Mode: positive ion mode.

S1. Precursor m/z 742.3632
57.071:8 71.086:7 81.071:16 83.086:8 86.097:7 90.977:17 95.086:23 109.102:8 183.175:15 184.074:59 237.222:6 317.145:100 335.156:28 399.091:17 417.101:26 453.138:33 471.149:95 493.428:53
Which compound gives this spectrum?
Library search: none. Formula: undetermined. Low-mass fragments fit 109.102 C8H13+, 95.086 C7H11+, 86.097 C5H12N+, 83.086 C6H11+, 81.071 C6H9+, 71.086 C5H11+, 57.071 C4H9+. Eluted at 51.2 min.

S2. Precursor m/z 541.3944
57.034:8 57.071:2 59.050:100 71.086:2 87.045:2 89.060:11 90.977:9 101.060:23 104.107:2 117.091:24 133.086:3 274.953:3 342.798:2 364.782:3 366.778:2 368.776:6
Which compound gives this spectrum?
Tentatively PPG (9), CC(O)COC(C)COC(C)COC(C)COC(C)COC(C)COC(C)COC(C)COC(C)CO (C27H56O10, [M+H]+). Class: Organooxygen compounds. (p = 0.63). Eluted at 51.2 min.
Possible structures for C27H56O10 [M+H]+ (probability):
  63% PPG (9), CC(O)COC(C)COC(C)COC(C)COC(C)COC(C)COC(C)COC(C)COC(C)CO
  37% something else
Peak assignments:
  117.091 C6H13O2+
  101.060 C5H9O2+
  89.060 C4H9O2+
  59.050 C3H7O+
  57.034 C3H5O+

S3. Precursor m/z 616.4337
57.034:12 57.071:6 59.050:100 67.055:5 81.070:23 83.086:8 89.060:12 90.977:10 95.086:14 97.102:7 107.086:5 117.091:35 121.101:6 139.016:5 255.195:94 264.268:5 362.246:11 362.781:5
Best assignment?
Tentatively the lipid PE 28:1 (C33H64NO8P, [M+H-H2O]+). Another ion of the same compound would help confirm this. (p = 0.58). Eluted at 51.3 min.
Peak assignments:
  362.246 C18H37NO4P+
  264.268 C18H34N+
  255.195 C15H27O3+
  139.016 C3H8O4P+
  121.101 C9H13+
  117.091 C6H13O2+
  107.086 C8H11+
  97.102 C7H13+
  95.086 C7H11+
  83.086 C6H11+
  81.070 C6H9+
  67.055 C5H7+
  59.050 C3H7O+
  57.071 C4H9+
  57.034 C3H5O+

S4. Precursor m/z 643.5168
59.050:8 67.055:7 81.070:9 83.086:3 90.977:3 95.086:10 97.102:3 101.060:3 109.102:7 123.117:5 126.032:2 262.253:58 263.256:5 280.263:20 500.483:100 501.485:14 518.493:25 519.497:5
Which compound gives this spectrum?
Tentatively CCCCCCCCCC=CCCC=CC(O)C(COP(=O)(O)CCN)NC(=O)CCCCCCCCCCCCCCC or a related isomer (C36H71N2O5P, [M+H]+). Class: Sphingolipids. (p = 0.52). Eluted at 51.1 min.
Possible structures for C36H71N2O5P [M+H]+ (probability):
  38% CCCCCCCCCC=CCCC=CC(O)C(COP(=O)(O)CCN)NC(=O)CCCCCCCCCCCCCCC
  62% something else
Peak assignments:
  518.493 C34H64NO2+
  500.483 C34H62NO+
  262.253 C18H32N+
  123.117 C9H15+
  109.102 C8H13+
  95.086 C7H11+
  81.070 C6H9+
  67.055 C5H7+
  59.050 C3H7O+

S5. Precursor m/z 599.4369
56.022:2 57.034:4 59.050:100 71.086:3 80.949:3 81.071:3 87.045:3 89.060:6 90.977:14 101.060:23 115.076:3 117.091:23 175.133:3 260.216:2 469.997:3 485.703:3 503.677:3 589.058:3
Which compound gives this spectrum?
Tentatively CC(O)COC(C)COC(C)COC(C)COC(C)COCC(C)OCC(C)OCC(C)OCC(C)OCC(C)O or a related isomer (C30H62O11, [M+H]+). Class: Organooxygen compounds. (p = 0.52). Eluted at 51.0 min.
Possible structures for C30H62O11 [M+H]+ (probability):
  30% PPG (10), CC(O)COC(C)COC(C)COC(C)COC(C)COC(C)COC(C)COC(C)COC(C)COC(C)CO
  13% CC(O)COC(C)COC(C)COC(C)COC(C)COCC(C)OCC(C)OCC(C)OCC(C)OCC(C)O
  57% something else
Peak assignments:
  117.091 C6H13O2+
  101.060 C5H9O2+
  89.060 C4H9O2+
  59.050 C3H7O+

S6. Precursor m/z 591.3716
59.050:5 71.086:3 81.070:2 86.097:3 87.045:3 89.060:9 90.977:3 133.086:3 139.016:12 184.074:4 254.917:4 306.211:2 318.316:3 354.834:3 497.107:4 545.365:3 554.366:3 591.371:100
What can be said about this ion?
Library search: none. Formula: undetermined. Low-mass fragments fit 133.086 C6H13O3+, 89.060 C4H9O2+, 87.045 C4H7O2+, 86.097 C5H12N+, 81.070 C6H9+, 59.050 C3H7O+. Often a marker: 133.086 (polyethylene glycol unit), 89.060 (polyethylene glycol unit); isomers are possible. Eluted at 51.2 min.

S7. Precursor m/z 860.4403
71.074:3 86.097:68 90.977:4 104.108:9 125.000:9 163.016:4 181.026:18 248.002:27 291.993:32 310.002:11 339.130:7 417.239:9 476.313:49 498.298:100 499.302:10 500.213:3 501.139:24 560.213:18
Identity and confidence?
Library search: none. Formula: undetermined. Low-mass fragments fit 104.108 C5H14NO+, 86.097 C5H12N+. Eluted at 51.2 min.

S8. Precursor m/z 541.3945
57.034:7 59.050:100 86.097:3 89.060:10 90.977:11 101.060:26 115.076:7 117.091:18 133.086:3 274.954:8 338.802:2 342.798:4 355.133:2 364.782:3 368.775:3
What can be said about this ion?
Tentatively PPG (9), CC(O)COC(C)COC(C)COC(C)COC(C)COC(C)COC(C)COC(C)COC(C)CO (C27H56O10, [M+H]+). Class: Organooxygen compounds. (p = 0.63). Eluted at 51.1 min.
Possible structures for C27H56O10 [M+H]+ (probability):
  63% PPG (9), CC(O)COC(C)COC(C)COC(C)COC(C)COC(C)COC(C)COC(C)COC(C)CO
  37% something else
Peak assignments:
  117.091 C6H13O2+
  115.076 C6H11O2+
  101.060 C5H9O2+
  89.060 C4H9O2+
  59.050 C3H7O+
  57.034 C3H5O+

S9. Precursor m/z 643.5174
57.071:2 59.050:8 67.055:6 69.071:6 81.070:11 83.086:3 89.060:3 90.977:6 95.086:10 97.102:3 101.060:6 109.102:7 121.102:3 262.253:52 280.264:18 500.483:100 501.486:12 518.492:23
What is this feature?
Tentatively CCCCCCCCCC=CCCC=CC(O)C(COP(=O)(O)CCN)NC(=O)CCCCCCCCCCCCCCC or a related isomer (C36H71N2O5P, [M+H]+). Class: Sphingolipids. (p = 0.52). Eluted at 51.3 min.
Possible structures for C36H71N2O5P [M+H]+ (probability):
  38% CCCCCCCCCC=CCCC=CC(O)C(COP(=O)(O)CCN)NC(=O)CCCCCCCCCCCCCCC
  62% something else
Peak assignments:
  500.483 C34H62NO+
  280.264 C18H34NO+
  262.253 C18H32N+
  109.102 C8H13+
  101.060 C5H9O2+
  95.086 C7H11+
  81.070 C6H9+
  69.071 C5H9+
  67.055 C5H7+
  59.050 C3H7O+

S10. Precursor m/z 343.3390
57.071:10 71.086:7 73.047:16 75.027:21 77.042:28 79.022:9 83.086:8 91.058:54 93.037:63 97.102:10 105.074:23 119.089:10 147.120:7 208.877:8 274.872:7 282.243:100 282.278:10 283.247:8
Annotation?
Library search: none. Formula: undetermined. Low-mass fragments fit 97.102 C7H13+, 83.086 C6H11+, 71.086 C5H11+. Eluted at 51.2 min.

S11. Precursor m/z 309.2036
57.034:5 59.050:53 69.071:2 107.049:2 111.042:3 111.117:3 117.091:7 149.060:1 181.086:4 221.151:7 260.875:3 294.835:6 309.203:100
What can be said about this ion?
Tentatively 2,2,4-Trimethyl-1,3-pentadienol diisobutyrate, CC(C)C(=O)OCC(C)(C)C(OC(=O)C(C)C)C(C)C or a related isomer (C16H30O4, [M+Na]+). (p = 0.61). Eluted at 51.2 min.
Possible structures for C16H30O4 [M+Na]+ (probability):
  30% 2,2,4-Trimethyl-1,3-pentadienol diisobutyrate, CC(C)C(=O)OCC(C)(C)C(OC(=O)C(C)C)C(C)C
  70% something else
Peak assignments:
  309.203 precursor
  117.091 C6H13O2+
  111.117 C8H15+
  111.042 C4H8NaO2+
  107.049 C7H7O+
  59.050 C3H7O+
  57.034 C3H5O+

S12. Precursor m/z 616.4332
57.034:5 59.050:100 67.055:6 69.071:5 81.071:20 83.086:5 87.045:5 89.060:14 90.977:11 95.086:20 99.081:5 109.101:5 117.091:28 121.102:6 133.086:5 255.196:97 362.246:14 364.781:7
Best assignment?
Tentatively the lipid PE 28:1 (C33H64NO8P, [M+H-H2O]+). Another ion of the same compound would help confirm this. (p = 0.55). Eluted at 51.1 min.
Peak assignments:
  362.246 C18H37NO4P+
  255.196 C15H27O3+
  121.102 C9H13+
  117.091 C6H13O2+
  109.101 C8H13+
  99.081 C6H11O+
  95.086 C7H11+
  87.045 C4H7O2+
  83.086 C6H11+
  81.071 C6H9+
  69.071 C5H9+
  67.055 C5H7+
  59.050 C3H7O+
  57.034 C3H5O+

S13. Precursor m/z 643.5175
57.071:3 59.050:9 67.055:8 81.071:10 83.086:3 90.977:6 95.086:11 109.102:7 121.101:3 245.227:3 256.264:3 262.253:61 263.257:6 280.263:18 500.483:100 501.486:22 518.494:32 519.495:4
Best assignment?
Tentatively CCCCCCCCCC=CCCC=CC(O)C(COP(=O)(O)CCN)NC(=O)CCCCCCCCCCCCCCC or a related isomer (C36H71N2O5P, [M+H]+). Class: Sphingolipids. (p = 0.52). Eluted at 51.2 min.
Possible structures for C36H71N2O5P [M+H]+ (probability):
  38% CCCCCCCCCC=CCCC=CC(O)C(COP(=O)(O)CCN)NC(=O)CCCCCCCCCCCCCCC
  62% something else
Peak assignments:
  518.494 C34H64NO2+
  500.483 C34H62NO+
  262.253 C18H32N+
  109.102 C8H13+
  95.086 C7H11+
  81.071 C6H9+
  67.055 C5H7+
  59.050 C3H7O+

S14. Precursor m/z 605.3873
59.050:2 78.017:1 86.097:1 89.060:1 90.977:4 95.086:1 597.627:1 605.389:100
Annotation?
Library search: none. Formula: undetermined. Low-mass fragments fit 95.086 C7H11+, 89.060 C4H9O2+, 86.097 C5H12N+, 59.050 C3H7O+. Often a marker: 89.060 (polyethylene glycol unit), 86.097 (leucine or isoleucine immonium); isomers are possible. Eluted at 51.1 min.

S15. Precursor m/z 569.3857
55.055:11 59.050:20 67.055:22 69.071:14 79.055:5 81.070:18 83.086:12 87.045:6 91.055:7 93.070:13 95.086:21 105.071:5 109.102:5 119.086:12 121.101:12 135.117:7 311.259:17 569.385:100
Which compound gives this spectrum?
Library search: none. Formula: undetermined. Low-mass fragments fit 135.117 C10H15+, 121.101 C9H13+, 119.086 C9H11+, 109.102 C8H13+, 105.071 C8H9+, 95.086 C7H11+, 93.070 C7H9+, 91.055 C7H7+, 87.045 C4H7O2+, 83.086 C6H11+, 81.070 C6H9+, 79.055 C6H7+, 69.071 C5H9+. Often a marker: 91.055 (benzyl or tropylium); isomers are possible. Eluted at 51.1 min.

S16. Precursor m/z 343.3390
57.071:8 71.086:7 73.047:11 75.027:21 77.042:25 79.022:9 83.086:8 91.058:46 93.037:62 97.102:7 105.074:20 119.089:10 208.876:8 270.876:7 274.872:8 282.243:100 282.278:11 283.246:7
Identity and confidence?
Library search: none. Formula: undetermined. Low-mass fragments fit 97.102 C7H13+, 83.086 C6H11+, 71.086 C5H11+. Eluted at 51.3 min.

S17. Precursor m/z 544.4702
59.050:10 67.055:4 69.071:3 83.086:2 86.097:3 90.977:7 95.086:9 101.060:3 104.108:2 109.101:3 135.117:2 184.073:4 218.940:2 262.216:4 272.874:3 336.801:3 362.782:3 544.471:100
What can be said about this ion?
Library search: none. Formula: undetermined. Low-mass fragments fit 109.101 C8H13+, 104.108 C5H14NO+, 101.060 C5H9O2+, 95.086 C7H11+, 86.097 C5H12N+, 83.086 C6H11+, 69.071 C5H9+, 67.055 C5H7+, 59.050 C3H7O+. Often a marker: 104.108 (choline); isomers are possible. Eluted at 51.2 min.

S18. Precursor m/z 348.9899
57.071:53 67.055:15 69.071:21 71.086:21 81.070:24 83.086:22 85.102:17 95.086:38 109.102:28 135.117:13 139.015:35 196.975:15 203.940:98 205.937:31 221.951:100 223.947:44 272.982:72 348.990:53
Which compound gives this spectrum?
Composition C9H18Cl3NaO4P+; not identified further. Eluted at 51.3 min.

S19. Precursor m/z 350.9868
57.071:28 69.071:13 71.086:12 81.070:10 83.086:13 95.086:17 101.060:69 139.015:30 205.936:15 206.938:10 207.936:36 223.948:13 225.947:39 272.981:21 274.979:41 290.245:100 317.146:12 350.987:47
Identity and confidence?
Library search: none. Formula: undetermined. Low-mass fragments fit 101.060 C5H9O2+, 95.086 C7H11+, 83.086 C6H11+, 81.070 C6H9+, 71.086 C5H11+, 69.071 C5H9+. Eluted at 51.1 min.

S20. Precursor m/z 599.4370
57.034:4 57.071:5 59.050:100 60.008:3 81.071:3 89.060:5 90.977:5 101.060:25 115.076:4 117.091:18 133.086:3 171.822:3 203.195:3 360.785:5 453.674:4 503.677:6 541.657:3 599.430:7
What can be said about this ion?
Tentatively CC(O)COC(C)COC(C)COC(C)COC(C)COCC(C)OCC(C)OCC(C)OCC(C)OCC(C)O or a related isomer (C30H62O11, [M+H]+). Class: Organooxygen compounds. (p = 0.52). Eluted at 51.2 min.
Possible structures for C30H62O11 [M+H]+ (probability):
  30% PPG (10), CC(O)COC(C)COC(C)COC(C)COC(C)COC(C)COC(C)COC(C)COC(C)COC(C)CO
  13% CC(O)COC(C)COC(C)COC(C)COC(C)COCC(C)OCC(C)OCC(C)OCC(C)OCC(C)O
  57% something else
Peak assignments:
  117.091 C6H13O2+
  115.076 C6H11O2+
  101.060 C5H9O2+
  89.060 C4H9O2+
  59.050 C3H7O+
  57.071 C4H9+
  57.034 C3H5O+

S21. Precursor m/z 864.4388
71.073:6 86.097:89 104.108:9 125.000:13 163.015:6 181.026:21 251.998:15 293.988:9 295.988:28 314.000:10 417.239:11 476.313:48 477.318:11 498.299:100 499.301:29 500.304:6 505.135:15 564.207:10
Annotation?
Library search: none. Formula: undetermined. Low-mass fragments fit 104.108 C5H14NO+, 86.097 C5H12N+. Eluted at 51.2 min.

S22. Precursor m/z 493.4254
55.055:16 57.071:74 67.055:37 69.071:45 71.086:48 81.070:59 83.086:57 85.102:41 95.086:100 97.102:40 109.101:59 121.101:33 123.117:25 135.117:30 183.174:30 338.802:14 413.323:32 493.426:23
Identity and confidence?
Best ion formula, uncertain: C31H57O4+. Eluted at 51.2 min.
Peak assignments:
  493.426 precursor
  183.174 C12H23O+
  135.117 C10H15+
  123.117 C9H15+
  121.101 C9H13+
  109.101 C8H13+
  97.102 C7H13+
  95.086 C7H11+
  85.102 C6H13+
  83.086 C6H11+
  81.070 C6H9+
  71.086 C5H11+
  69.071 C5H9+
  67.055 C5H7+
  57.071 C4H9+
  55.055 C4H7+

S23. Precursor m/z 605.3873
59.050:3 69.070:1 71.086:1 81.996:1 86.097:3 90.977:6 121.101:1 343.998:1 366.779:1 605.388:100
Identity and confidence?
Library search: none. Formula: undetermined. Low-mass fragments fit 121.101 C9H13+, 86.097 C5H12N+, 71.086 C5H11+, 69.070 C5H9+, 59.050 C3H7O+. Often a marker: 86.097 (leucine or isoleucine immonium); isomers are possible. Eluted at 51.2 min.

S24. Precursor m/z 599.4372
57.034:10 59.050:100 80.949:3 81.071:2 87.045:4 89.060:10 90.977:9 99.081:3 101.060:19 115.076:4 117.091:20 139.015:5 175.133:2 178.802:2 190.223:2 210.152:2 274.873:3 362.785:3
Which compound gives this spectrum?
Tentatively CC(O)COC(C)COC(C)COC(C)COC(C)COCC(C)OCC(C)OCC(C)OCC(C)OCC(C)O or a related isomer (C30H62O11, [M+H]+). Class: Organooxygen compounds. (p = 0.52). Eluted at 51.3 min.
Possible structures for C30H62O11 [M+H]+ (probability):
  30% PPG (10), CC(O)COC(C)COC(C)COC(C)COC(C)COC(C)COC(C)COC(C)COC(C)COC(C)CO
  13% CC(O)COC(C)COC(C)COC(C)COC(C)COCC(C)OCC(C)OCC(C)OCC(C)OCC(C)O
  57% something else
Peak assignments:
  117.091 C6H13O2+
  101.060 C5H9O2+
  89.060 C4H9O2+
  59.050 C3H7O+
  57.034 C3H5O+

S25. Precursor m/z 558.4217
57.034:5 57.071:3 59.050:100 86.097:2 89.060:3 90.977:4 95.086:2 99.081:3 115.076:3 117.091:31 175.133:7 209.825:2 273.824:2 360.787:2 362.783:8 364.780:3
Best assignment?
Tentatively PPG (9), CC(O)COC(C)COC(C)COC(C)COC(C)COC(C)COC(C)COC(C)COC(C)CO (C27H56O10, [M+NH4]+). Class: Organooxygen compounds. (p = 0.58). Eluted at 51.2 min.
Possible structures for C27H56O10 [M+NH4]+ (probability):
  58% PPG (9), CC(O)COC(C)COC(C)COC(C)COC(C)COC(C)COC(C)COC(C)COC(C)CO
  42% something else
Peak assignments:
  175.133 C9H19O3+
  117.091 C6H13O2+
  59.050 C3H7O+
  57.034 C3H5O+

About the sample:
Species: Vulcanidas insolatus
Instrument: Q Exactive
Study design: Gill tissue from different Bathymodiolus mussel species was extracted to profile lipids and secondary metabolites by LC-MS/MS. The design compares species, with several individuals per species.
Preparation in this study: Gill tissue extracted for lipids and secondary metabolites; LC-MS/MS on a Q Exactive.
Material: gill tissue
Project: Bathymodiolus comp
